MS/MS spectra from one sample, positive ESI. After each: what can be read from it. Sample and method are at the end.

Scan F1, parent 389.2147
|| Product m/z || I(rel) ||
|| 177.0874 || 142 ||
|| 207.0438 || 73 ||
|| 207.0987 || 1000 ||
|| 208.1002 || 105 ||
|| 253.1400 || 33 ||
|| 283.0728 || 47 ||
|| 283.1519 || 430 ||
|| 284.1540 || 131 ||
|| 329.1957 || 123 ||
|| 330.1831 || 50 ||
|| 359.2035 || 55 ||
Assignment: Fragment formulas: 359.2035 C14H27N6O5+, 283.1519 C11H19N6O3+. C15H29N6O6+; most likely C15H28N6O6 as [M+H]+. No structure assigned. Elutes at 2.9 min.
Ranked candidates for C15H28N6O6 [M+H]+: COCN(COC)c1nc(N(COC)COC)nc(N2COC(C)OC2)n1: 9% | COCN(CC=O)c1nc(N(COC)COC)nc(N(COC)COC)n1: 6% | not listed: 85%

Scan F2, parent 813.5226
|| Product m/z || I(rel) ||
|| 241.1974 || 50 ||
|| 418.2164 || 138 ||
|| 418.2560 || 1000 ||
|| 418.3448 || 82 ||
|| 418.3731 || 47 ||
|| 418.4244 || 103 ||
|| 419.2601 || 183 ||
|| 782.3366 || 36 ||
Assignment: Tentative composition C44H74N2NaO10+. Another ion of the same compound would help confirm this. Elutes at 3.0 min.

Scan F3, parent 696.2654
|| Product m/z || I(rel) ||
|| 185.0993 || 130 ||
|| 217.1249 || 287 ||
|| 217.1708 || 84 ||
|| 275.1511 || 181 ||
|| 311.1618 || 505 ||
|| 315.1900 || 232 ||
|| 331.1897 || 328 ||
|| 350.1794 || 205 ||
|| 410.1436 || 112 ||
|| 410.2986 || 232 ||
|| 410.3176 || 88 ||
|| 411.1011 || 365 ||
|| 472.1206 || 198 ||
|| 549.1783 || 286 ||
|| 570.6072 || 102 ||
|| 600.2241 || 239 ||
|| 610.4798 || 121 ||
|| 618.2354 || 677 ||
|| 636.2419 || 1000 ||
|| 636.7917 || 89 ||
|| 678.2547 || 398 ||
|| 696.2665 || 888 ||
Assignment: Losses from the precursor: H2O to 678.2547, C2H4O2 to 636.2419. Tentative formulas, best first: C34H41F3NO11+, score 0.49. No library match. Elutes at 3.2 min.

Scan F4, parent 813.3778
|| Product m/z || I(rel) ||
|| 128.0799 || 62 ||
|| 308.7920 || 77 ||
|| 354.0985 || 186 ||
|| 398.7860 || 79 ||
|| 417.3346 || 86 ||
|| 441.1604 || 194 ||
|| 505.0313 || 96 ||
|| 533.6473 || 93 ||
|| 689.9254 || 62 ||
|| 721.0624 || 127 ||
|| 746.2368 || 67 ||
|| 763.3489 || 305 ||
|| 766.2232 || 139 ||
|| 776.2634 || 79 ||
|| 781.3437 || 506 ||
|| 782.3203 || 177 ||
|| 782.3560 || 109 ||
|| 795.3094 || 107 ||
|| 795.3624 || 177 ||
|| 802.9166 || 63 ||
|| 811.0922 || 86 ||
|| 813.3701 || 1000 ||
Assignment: Losses from the precursor: H2O to 795.3624, CH4O to 781.3437. Formula: undetermined. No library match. Elutes at 3.3 min.

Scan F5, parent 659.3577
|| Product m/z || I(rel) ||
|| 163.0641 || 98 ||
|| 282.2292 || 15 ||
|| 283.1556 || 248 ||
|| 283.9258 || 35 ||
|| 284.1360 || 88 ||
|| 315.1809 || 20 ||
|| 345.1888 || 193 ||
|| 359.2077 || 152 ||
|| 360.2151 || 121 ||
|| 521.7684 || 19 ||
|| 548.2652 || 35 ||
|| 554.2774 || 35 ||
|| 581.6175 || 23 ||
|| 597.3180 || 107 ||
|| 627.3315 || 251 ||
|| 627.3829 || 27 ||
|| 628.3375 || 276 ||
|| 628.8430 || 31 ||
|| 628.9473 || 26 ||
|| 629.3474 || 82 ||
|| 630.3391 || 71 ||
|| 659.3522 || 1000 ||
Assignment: Losses from the precursor: CH2O to 629.3474, CH4O to 627.3315. Formula: undetermined. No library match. Elutes at 3.4 min.

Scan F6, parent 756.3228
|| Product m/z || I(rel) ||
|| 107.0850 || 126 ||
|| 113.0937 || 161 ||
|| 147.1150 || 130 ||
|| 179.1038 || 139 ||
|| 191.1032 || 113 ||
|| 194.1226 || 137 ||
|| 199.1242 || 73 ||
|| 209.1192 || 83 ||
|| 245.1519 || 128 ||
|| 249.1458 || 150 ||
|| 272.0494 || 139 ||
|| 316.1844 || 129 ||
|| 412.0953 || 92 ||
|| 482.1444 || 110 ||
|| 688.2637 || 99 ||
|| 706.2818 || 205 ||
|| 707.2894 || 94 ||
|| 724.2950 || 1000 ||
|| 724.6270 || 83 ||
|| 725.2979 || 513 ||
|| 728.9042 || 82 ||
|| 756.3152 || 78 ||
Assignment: Losses from the precursor: CH4O to 724.2950. Tentative composition C39H50NO14+. Elutes at 3.4 min.
Ranked candidates for C39H49NO14 [M+H]+: Rifamycin b, COC1C=COC2(C)Oc3c(C)c(O)c4c(O)c(cc(OCC(=O)O)c4c3C2=O)N=C(O)C(C)=CC=CC(C)C(O)C(C)C(O)C(C)C(OC(C)=O)C1C: 47% | Rifamycin L, COC1C=COC2(C)Oc3c(C)c(O)c4c(O)c(cc(OC(=O)CO)c4c3C2=O)NC(=O)C(C)=CC=CC(C)C(O)C(C)C(O)C(C)C(OC(C)=O)C1C: 7% | not listed: 46%

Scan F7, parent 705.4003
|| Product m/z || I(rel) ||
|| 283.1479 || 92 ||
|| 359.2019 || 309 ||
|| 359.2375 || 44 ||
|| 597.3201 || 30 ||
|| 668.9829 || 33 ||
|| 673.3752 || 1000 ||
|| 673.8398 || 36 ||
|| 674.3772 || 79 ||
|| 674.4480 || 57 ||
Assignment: Tentative formulas, best first: C42H57O9+, score 0.20. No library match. Elutes at 3.7 min.

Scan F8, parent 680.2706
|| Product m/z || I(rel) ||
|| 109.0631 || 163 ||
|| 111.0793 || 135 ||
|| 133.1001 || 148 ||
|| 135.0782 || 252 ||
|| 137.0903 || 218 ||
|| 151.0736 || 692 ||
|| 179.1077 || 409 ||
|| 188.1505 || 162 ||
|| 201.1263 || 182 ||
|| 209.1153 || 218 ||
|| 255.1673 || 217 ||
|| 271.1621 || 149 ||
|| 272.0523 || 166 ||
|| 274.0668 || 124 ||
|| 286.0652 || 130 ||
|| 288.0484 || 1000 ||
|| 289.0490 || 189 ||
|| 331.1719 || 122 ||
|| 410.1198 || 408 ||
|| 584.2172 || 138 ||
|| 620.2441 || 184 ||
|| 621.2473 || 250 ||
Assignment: Losses from the precursor: C2H4O2 to 620.2441. Tentative composition C35H37F3N5O6+. A better scan would help confirm this. Elutes at 3.8 min.
Ranked candidates for C35H36F3N5O6 [M+H]+: COc1ccc(CNC(=O)CN2CCc3c(-c4cccc(OC(F)(F)F)c4)ccc(CNC(=O)C4CC4c4nc(C)no4)c3C2)c(OC)c1: 24% | not listed: 76%

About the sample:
Organism: Salinispora arenicola
MS platform: 6520 Quadrupole Time-of-Flight LC/MS
Sample metadata: setting: isolation site: Sea of Cortez; strain: CNH_643; medium: A1 medium; extract: ethyl acetate; time: day 7
Dataset: Salinispora chemotyping project
